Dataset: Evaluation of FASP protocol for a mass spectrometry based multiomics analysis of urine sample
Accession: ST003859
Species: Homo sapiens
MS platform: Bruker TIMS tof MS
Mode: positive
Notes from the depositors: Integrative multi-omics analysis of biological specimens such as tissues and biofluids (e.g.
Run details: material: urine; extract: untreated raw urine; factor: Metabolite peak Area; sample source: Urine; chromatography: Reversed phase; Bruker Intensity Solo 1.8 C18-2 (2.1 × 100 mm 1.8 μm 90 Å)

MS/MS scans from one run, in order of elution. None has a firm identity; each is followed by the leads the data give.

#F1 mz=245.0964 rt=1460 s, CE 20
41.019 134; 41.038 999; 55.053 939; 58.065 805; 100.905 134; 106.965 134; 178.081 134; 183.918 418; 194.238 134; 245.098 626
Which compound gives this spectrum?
Fragments with one fitting formula: 58.065 C3H8N+, 55.053 C4H7+, 41.038 C3H5+.

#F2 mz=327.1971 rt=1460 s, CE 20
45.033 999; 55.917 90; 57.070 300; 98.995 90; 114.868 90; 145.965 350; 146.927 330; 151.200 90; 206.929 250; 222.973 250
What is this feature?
Fragments with one fitting formula: 57.070 C4H9+, 45.033 C2H5O+.

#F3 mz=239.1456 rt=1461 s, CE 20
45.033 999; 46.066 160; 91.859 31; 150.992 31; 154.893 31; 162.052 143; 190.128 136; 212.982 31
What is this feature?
Likely formula C10H22O6 ([M+H]+, ion C10H23O6+). A better scan would help confirm this.
Chance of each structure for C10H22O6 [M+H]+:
- pentaethylene glycol, OCCOCCOCCOCCOCCO: 27%
- not listed: 73%
Annotated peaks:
- 45.033: C2H5O+ loss of C8H18O5

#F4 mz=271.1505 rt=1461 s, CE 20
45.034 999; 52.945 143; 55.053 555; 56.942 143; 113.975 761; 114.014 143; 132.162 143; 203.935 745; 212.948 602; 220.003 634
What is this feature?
Fragments with one fitting formula: 55.053 C4H7+, 45.034 C2H5O+.

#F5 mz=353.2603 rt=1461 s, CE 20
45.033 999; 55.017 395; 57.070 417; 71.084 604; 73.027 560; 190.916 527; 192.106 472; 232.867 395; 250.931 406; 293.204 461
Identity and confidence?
Fragments with one fitting formula: 73.027 C3H5O2+, 71.084 C5H11+, 57.070 C4H9+, 55.017 C3H3O+, 45.033 C2H5O+.

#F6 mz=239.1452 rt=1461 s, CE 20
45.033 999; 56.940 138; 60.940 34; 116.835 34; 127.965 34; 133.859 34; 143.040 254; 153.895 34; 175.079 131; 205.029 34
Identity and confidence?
Likely formula C10H22O6 ([M+H]+, ion C10H23O6+). A better scan would help confirm this.
Chance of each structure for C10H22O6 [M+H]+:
- pentaethylene glycol, OCCOCCOCCOCCOCCO: 27%
- not listed: 73%
Annotated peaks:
- 45.033: C2H5O+ loss of C8H18O5

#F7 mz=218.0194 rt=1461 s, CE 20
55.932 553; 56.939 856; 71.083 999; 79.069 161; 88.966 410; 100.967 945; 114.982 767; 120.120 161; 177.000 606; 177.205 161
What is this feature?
Likely inorganic or metal-containing ion. A better scan would help confirm this.

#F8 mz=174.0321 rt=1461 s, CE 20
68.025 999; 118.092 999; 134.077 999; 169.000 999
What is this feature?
Ion formula probably C5H8N3O2S+. Some main peaks are unassigned, so the spectrum may be mixed.

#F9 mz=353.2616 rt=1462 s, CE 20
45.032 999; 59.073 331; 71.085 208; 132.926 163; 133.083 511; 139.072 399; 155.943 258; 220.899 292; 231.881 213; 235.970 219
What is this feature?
Fragments with one fitting formula: 71.085 C5H11+, 45.032 C2H5O+.

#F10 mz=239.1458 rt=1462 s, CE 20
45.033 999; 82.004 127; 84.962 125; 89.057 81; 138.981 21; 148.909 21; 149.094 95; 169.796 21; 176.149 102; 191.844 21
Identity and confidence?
Likely formula C10H22O6 ([M+H]+, ion C10H23O6+). A better scan would help confirm this.
Chance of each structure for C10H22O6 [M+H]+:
- pentaethylene glycol, OCCOCCOCCOCCOCCO: 27%
- not listed: 73%
Annotated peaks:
- 45.033: C2H5O+ loss of C8H18O5
- 149.094: C10H13O+ loss of H10O5

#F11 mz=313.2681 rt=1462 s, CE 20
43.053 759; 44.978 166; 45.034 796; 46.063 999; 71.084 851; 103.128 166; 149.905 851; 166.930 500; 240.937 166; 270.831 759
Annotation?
Fragments with one fitting formula: 71.084 C5H11+, 46.063 C2H8N+, 45.034 C2H5O+, 43.053 C3H7+.

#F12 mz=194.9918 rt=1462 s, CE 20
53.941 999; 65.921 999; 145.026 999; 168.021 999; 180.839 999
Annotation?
Likely inorganic or metal-containing ion. The spectrum may be mixed.

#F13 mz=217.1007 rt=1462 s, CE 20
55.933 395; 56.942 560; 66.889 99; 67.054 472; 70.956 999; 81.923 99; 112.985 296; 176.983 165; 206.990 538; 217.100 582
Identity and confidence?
Likely inorganic or metal-containing ion. A better scan would help confirm this.

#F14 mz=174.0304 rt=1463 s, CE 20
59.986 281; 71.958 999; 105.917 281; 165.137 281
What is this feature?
Likely inorganic or metal-containing ion.

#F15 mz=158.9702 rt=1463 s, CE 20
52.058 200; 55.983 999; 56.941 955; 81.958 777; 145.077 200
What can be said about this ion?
Likely inorganic or metal-containing ion.

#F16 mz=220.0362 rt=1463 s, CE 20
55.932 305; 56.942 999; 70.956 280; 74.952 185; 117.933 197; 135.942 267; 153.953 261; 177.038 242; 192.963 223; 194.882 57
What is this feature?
Likely inorganic or metal-containing ion.

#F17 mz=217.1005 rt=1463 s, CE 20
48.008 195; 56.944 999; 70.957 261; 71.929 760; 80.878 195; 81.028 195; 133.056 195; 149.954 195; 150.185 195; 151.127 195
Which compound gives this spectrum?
Likely inorganic or metal-containing ion. A better scan would help confirm this.

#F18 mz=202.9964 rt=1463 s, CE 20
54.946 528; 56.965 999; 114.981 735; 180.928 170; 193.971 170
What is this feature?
Likely inorganic or metal-containing ion.

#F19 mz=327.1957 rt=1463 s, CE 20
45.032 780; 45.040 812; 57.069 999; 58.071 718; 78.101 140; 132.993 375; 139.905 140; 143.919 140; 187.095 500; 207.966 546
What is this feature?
Fragments with one fitting formula: 57.069 C4H9+, 45.032 C2H5O+.

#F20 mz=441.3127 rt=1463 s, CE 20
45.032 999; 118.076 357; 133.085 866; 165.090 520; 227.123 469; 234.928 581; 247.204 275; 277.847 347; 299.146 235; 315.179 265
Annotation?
Fragments with one fitting formula: 45.032 C2H5O+.

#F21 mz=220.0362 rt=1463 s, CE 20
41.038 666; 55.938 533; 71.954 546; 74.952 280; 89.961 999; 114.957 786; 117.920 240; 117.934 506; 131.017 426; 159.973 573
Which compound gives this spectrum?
Likely inorganic or metal-containing ion.

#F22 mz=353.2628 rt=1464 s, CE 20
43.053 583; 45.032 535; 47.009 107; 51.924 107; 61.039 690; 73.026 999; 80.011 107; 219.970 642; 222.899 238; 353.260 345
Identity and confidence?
Ion formula probably C21H37O4+. This ion alone may not settle the call. Some main peaks are unassigned, so the spectrum may be mixed.

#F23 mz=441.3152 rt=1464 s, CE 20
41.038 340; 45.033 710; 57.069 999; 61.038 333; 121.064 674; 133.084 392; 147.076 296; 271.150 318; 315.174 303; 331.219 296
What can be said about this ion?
Fragments with one fitting formula: 57.069 C4H9+, 45.033 C2H5O+, 41.038 C3H5+.

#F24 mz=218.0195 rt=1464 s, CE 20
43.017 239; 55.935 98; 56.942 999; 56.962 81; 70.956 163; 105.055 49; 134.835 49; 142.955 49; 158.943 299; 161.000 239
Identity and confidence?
Likely inorganic or metal-containing ion.

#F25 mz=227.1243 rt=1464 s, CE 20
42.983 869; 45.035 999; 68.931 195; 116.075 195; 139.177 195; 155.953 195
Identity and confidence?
Ion formula probably C12H19O4+. A better scan would help confirm this. Some main peaks are unassigned, so the spectrum may be mixed.

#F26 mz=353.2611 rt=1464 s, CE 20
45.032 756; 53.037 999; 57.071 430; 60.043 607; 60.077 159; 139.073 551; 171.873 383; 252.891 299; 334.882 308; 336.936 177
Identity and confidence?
Fragments with one fitting formula: 60.043 C2H6NO+, 57.071 C4H9+, 45.032 C2H5O+.

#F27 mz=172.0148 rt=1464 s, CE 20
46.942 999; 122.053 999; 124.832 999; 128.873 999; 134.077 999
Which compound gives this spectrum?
Likely inorganic or metal-containing ion.

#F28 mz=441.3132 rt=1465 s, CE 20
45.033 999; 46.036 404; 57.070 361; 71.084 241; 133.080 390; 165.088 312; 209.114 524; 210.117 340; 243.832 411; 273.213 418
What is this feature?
Fragments with one fitting formula: 71.084 C5H11+, 57.070 C4H9+, 45.033 C2H5O+.

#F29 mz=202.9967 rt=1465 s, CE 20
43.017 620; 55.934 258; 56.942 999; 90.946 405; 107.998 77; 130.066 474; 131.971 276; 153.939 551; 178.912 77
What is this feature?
Likely inorganic or metal-containing ion.

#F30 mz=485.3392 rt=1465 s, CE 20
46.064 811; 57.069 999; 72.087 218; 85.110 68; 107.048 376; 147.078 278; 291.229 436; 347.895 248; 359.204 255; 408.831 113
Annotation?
Fragments with one fitting formula: 57.069 C4H9+, 46.064 C2H8N+.
